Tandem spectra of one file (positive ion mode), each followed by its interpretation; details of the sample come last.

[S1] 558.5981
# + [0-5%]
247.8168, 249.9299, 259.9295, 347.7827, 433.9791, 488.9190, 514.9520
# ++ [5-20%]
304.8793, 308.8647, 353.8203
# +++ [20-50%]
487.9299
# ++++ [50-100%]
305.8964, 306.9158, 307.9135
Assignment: Reads as inorganic or metal-containing ion. Confidence 0.65. Retention 7.2 min.

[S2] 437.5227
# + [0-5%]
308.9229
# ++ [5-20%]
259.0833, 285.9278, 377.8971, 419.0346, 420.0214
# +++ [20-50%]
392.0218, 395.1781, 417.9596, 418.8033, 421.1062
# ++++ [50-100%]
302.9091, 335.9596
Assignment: Reads as inorganic or metal-containing ion. Confidence 0.65. Retention 7.4 min.

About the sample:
Organism or sample type: Fungi
Mass spectrometer: amaZon X
Preparation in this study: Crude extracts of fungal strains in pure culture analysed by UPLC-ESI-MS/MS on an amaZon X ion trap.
Material: crude extract of pure fungal culture
Method: UPLC-ESI-MS/MS, amaZon X
Setting: root endosphere isolate
Title: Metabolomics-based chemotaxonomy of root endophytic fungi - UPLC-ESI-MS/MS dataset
